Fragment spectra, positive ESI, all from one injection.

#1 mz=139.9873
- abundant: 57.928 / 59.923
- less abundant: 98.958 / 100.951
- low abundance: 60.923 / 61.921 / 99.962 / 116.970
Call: Reads as inorganic or metal-containing ion. A better scan would help confirm this. Estimated probability 0.75. RT = 619 s

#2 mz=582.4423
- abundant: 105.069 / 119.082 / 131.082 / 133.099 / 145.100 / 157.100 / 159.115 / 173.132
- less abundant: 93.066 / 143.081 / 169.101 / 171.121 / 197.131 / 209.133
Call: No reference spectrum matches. No formula scored well. RT = 414 s

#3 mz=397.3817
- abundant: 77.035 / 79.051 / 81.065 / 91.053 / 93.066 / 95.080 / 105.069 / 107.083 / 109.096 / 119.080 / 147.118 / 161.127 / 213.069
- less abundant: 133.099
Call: Tentative composition C29H49+. Much of the strong signal is not assigned to this ion. RT = 357 s

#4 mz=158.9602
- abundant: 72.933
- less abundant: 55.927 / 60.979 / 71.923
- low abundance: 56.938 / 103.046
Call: Reads as inorganic or metal-containing ion. Estimated probability 0.80. RT = 119 s

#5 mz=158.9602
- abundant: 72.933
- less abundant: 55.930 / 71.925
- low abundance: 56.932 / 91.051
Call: Reads as inorganic or metal-containing ion. Estimated probability 0.80. RT = 8 s

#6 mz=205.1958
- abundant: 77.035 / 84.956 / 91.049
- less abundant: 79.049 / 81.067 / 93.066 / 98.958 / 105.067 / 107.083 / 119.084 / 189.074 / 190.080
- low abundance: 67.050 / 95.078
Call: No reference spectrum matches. No formula scored well. RT = 393 s

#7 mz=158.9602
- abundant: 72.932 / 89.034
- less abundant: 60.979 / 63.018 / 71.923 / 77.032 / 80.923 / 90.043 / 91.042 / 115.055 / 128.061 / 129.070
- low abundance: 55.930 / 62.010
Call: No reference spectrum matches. No formula scored well. RT = 350 s

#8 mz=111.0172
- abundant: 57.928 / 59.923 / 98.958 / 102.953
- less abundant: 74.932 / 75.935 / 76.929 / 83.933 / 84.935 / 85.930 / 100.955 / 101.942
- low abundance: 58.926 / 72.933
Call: Reads as inorganic or metal-containing ion. A better scan would help confirm this. Estimated probability 0.78. RT = 544 s

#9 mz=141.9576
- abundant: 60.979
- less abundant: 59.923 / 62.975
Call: Reads as inorganic or metal-containing ion. Estimated probability 0.80. RT = 86 s

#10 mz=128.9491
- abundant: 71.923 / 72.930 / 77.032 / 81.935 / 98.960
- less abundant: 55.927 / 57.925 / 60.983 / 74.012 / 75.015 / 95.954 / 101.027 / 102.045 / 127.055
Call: Reads as inorganic or metal-containing ion. A better scan would help confirm this. Estimated probability 0.78. RT = 197 s

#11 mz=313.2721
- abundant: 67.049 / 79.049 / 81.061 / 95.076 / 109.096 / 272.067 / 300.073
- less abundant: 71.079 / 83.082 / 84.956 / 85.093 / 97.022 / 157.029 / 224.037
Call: Tentative composition C19H37O3+. A better scan would help confirm this. Much of the strong signal is not assigned to this ion. RT = 372 s

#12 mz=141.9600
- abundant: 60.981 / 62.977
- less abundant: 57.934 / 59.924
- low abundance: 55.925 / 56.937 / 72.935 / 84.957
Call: Reads as inorganic or metal-containing ion. Estimated probability 0.80. RT = 3 s

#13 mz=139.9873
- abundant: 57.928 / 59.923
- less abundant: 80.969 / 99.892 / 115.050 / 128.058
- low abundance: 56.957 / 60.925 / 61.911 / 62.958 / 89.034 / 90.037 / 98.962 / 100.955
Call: Reads as inorganic or metal-containing ion. A better scan would help confirm this. Estimated probability 0.78. RT = 416 s

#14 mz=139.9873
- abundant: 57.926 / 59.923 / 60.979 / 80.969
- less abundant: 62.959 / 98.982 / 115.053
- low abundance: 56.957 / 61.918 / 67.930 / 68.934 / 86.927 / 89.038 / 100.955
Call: Reads as inorganic or metal-containing ion. A better scan would help confirm this. Estimated probability 0.78. RT = 351 s

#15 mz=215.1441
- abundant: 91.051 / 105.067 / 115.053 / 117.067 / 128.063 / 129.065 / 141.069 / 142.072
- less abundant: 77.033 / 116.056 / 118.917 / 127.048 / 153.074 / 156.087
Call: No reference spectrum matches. No formula scored well. RT = 341 s

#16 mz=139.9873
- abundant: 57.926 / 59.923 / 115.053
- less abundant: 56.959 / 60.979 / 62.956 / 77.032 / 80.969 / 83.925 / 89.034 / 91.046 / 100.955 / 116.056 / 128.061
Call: Reads as inorganic or metal-containing ion. A better scan would help confirm this. Estimated probability 0.78. RT = 377 s

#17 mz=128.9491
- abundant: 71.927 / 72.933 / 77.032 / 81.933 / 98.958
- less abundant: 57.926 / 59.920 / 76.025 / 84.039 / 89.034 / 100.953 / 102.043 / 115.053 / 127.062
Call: Reads as inorganic or metal-containing ion. A better scan would help confirm this. Estimated probability 0.78. RT = 64 s

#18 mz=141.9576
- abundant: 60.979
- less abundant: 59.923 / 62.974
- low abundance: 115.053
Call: Reads as inorganic or metal-containing ion. Estimated probability 0.80. RT = 224 s

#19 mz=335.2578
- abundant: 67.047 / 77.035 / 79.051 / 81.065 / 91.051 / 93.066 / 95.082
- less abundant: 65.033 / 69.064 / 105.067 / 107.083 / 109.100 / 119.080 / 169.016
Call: Tentative composition C21H35O3+. Much of the strong signal is not assigned to this ion. RT = 380 s

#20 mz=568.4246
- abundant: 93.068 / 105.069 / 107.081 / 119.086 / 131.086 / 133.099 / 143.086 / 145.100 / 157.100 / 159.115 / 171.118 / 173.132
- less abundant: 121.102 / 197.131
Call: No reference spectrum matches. No formula scored well. RT = 398 s

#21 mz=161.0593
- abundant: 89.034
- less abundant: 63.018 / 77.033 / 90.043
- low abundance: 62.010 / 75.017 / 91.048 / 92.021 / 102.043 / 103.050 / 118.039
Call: The ion is C10H9O2+. A better scan would help confirm this. Much of the strong signal is not assigned to this ion. RT = 339 s

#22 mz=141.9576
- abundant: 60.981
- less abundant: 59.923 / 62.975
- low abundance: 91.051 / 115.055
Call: Reads as inorganic or metal-containing ion. Estimated probability 0.80. RT = 311 s

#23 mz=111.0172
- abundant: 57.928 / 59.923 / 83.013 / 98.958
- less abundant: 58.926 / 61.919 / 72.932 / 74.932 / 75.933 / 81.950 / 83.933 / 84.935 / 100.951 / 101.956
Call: Reads as inorganic or metal-containing ion. A better scan would help confirm this. Estimated probability 0.78. RT = 502 s

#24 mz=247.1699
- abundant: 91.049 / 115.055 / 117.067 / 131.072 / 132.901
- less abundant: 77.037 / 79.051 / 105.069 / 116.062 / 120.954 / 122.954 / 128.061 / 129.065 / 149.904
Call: Tentative composition C16H23O2+. A better scan would help confirm this. Much of the strong signal is not assigned to this ion. RT = 340 s

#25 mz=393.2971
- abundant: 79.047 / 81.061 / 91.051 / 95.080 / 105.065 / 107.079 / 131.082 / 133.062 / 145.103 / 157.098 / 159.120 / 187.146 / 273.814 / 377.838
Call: Tentative composition C24H41O4+. Much of the strong signal is not assigned to this ion. RT = 376 s

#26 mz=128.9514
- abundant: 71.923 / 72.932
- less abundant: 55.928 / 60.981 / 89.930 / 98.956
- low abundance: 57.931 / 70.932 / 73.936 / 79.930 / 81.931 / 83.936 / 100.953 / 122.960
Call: Reads as inorganic or metal-containing ion. Estimated probability 0.80. RT = 2 s

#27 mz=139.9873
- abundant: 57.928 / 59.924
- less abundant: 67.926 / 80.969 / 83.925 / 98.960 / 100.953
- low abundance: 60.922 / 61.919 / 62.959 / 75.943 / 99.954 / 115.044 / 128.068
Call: Reads as inorganic or metal-containing ion. A better scan would help confirm this. Estimated probability 0.75. RT = 543 s

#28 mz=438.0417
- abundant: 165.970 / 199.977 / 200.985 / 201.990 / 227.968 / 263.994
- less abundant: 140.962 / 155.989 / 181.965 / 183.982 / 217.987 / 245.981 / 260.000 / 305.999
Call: Reads as iron adduct ion (FeC14H22O12+). A better scan would help confirm this. Estimated probability 0.77. RT = 47 s

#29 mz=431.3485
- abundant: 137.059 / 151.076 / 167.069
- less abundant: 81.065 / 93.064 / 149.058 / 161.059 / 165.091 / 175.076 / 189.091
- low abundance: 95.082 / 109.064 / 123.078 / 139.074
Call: The ion is C28H47O3+. A better scan would help confirm this. Estimated probability 0.93. RT = 402 s.
Annotated peaks: 109.064 C7H9O+; 137.059 C8H9O2+; 151.076 C9H11O2+; 161.059 C10H9O2+; 165.091 C10H13O2+; 175.076 C11H11O2+; 189.091 C12H13O2+
Chance of each structure for C28H46O3 [M+H]+: CC(=CCC1=C(O)C(C)=C(C)C(=O)C1=O)CCCC(C)CCCC(C)CCCC(C)C, p=0.21; CC1=C(C)C2=C(CCC(C)(CCCC(C)CCCC(C)CCCC(C)C)O2)C(=O)C1=O, p=0.15; not listed, p=0.64

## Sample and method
Species: Tasmannia piperita
Acquired on: Xevo G2 XS Tof
Preparation in this study: Plant extract analysed by UPLC-QTOF (Xevo G2 XS) in data-dependent acquisition mode.
Method: collision energy ramp 30-45 V
Material: plant extract
Title: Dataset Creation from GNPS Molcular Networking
